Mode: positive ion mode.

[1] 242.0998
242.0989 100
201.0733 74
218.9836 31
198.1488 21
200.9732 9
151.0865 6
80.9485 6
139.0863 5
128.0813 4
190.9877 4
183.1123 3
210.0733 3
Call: Ion formula probably C9H17NNaO5+. This scan alone may not settle the call. Eluted at 53 s.
Fragment ions: 201.0733 C7H14NaO5+; 210.0733 C8H13NNaO4+; 242.0989 C9H17NNaO5+ precursor

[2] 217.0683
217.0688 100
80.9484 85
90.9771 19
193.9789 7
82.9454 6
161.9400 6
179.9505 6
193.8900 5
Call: Likely inorganic or metal-containing ion. Eluted at 54 s.

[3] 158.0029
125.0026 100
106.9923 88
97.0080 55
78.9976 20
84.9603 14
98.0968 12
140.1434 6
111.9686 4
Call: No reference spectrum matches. No formula scored well. Eluted at 54 s.

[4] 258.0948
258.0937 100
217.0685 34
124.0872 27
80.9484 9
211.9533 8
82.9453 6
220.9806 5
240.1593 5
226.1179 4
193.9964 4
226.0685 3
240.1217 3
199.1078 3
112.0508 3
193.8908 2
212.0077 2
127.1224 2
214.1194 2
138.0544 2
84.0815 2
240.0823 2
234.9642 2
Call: Composition C9H17NNaO6+; not identified further. This ion alone may not settle the call. Eluted at 54 s.

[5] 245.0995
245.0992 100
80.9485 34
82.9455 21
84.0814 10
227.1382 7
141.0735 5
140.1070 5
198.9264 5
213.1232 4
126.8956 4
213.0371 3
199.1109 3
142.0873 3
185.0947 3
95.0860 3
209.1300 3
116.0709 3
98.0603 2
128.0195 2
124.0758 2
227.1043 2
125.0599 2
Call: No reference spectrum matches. No formula scored well. By mass alone: 140.1070 C8H14NO+, 124.0758 C7H10NO+, 116.0709 C5H10NO2+, 98.0603 C5H8NO+, 95.0860 C7H11+. Eluted at 55 s.

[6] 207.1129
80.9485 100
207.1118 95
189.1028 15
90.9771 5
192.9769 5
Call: Ion formula probably C11H15N2O2+. Eluted at 56 s.

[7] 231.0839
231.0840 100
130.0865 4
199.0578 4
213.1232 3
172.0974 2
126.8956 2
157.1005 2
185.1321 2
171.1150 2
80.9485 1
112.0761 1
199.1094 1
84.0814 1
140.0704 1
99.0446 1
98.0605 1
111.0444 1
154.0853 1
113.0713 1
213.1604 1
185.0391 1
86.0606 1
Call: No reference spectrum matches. No formula scored well. Mass differences fit CH4O to 199.0578. By mass alone: 140.0704 C7H10NO2+, 113.0713 C5H9N2O+, 112.0761 C6H10NO+, 98.0605 C5H8NO+. Eluted at 56 s.

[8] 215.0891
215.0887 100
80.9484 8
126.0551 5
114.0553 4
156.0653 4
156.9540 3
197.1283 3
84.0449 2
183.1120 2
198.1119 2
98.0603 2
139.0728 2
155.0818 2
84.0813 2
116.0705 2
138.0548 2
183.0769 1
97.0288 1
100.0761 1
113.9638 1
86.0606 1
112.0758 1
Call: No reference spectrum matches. No formula scored well. By mass alone: 156.0653 C7H10NO3+, 155.0818 C7H11N2O2+, 138.0548 C7H8NO2+, 112.0758 C6H10NO+, 98.0603 C5H8NO+. Eluted at 56 s.

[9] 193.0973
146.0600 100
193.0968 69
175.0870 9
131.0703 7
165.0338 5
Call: [M+H]+ of C10H12N2O2; best candidate, uncertain: 3-[2-(hydroxyamino)ethyl]-1H-indol-5-ol, ONCCc1c[nH]c2ccc(O)cc12. Eluted at 57 s.
Fragment ions: 146.0600 C9H8NO+; 175.0870 C10H11N2O+; 193.0968 C10H13N2O2+ precursor
Possible structures for C10H12N2O2 [M+H]+ (probability): 3-[2-(hydroxyamino)ethyl]-1H-indol-5-ol, ONCCc1c[nH]c2ccc(O)cc12 (60%); O=c1cccc2n1CC1CC2CNO1 (in silico) (3%); not listed (37%)

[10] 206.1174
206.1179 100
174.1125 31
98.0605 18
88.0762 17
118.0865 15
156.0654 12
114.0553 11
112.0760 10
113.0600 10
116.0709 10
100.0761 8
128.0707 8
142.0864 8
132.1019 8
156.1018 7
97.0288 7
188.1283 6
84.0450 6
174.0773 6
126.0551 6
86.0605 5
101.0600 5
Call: Ion formula probably C12H16NO2+. Eluted at 58 s.
Fragment ions: 84.0450 C4H6NO+; 86.0605 C4H8NO+; 88.0762 C4H10NO+; 97.0288 C5H5O2+; 98.0605 C5H8NO+; 100.0761 C5H10NO+; 101.0600 C5H9O2+; 112.0760 C6H10NO+; 113.0600 C6H9O2+; 114.0553 C5H8NO2+; 116.0709 C5H10NO2+; 118.0865 C5H12NO2+; 126.0551 C6H8NO2+; 128.0707 C6H10NO2+; 142.0864 C7H12NO2+; 156.1018 C8H14NO2+; 206.1179 C12H16NO2+ precursor

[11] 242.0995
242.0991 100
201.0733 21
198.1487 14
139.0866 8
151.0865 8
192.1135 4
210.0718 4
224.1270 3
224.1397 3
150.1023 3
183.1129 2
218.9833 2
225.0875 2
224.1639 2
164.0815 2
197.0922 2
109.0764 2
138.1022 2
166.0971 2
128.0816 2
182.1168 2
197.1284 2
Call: Ion formula probably C9H17NNaO5+. This ion alone may not settle the call. Eluted at 58 s.

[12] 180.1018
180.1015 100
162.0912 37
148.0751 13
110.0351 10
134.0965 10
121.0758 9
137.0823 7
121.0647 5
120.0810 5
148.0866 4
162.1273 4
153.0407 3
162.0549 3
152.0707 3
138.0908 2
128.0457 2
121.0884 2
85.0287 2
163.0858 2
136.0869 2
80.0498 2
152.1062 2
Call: Likely formula C10H13NO2 ([M+H]+, ion C10H14NO2+). Eluted at 63 s.
Fragment ions: 80.0498 C5H6N+; 85.0287 C4H5O2+; 120.0810 C8H10N+; 121.0647 C8H9O+; 134.0965 C9H12N+; 138.0908 C8H12NO+; 148.0751 C9H10NO+; 152.0707 C8H10NO2+; 152.1062 C9H14NO+; 162.0912 C10H12NO+; 180.1015 C10H14NO2+ precursor

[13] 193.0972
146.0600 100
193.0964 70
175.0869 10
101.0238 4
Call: [M+H]+ of C10H12N2O2; best candidate, uncertain: 3-[2-(hydroxyamino)ethyl]-1H-indol-5-ol, ONCCc1c[nH]c2ccc(O)cc12. Eluted at 63 s.
Fragment ions: 146.0600 C9H8NO+; 175.0869 C10H11N2O+; 193.0964 C10H13N2O2+ precursor
Possible structures for C10H12N2O2 [M+H]+ (probability): 3-[2-(hydroxyamino)ethyl]-1H-indol-5-ol, ONCCc1c[nH]c2ccc(O)cc12 (61%); O=c1cccc2n1CC1CC2CNO1 (in silico) (3%); not listed (36%)

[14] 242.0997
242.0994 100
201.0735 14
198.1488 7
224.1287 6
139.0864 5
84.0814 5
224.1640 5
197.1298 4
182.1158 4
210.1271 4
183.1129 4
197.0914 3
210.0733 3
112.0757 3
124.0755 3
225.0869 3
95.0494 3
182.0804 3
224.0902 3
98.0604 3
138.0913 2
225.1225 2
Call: Ion formula probably C9H17NNaO5+. This ion alone may not settle the call. Eluted at 64 s.
Fragment ions: 84.0814 C5H10N+; 95.0494 C6H7O+; 98.0604 C5H8NO+; 112.0757 C6H10NO+; 124.0755 C7H10NO+; 138.0913 C8H12NO+; 182.0804 C9H12NO3+; 201.0735 C7H14NaO5+; 210.0733 C8H13NNaO4+; 224.0902 C9H15NNaO4+; 242.0994 C9H17NNaO5+ precursor

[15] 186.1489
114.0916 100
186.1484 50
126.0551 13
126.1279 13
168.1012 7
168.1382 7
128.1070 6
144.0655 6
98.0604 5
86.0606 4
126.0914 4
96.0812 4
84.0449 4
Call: Likely formula C10H19NO2 ([M+H]+, ion C10H20NO2+). Eluted at 65 s.
Fragment ions: 84.0449 C4H6NO+; 86.0606 C4H8NO+; 96.0812 C6H10N+; 98.0604 C5H8NO+; 114.0916 C6H12NO+; 126.0914 C7H12NO+; 126.1279 C8H16N+; 128.1070 C7H14NO+; 168.1382 C10H18NO+; 186.1484 C10H20NO2+ precursor

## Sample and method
Source given for the study: environmental samples
Mass spectrometer: Q Exactive
Preparation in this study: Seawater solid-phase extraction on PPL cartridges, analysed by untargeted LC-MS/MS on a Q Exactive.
Extract: PPL solid-phase extraction
Material: coastal sea water DOM
Study: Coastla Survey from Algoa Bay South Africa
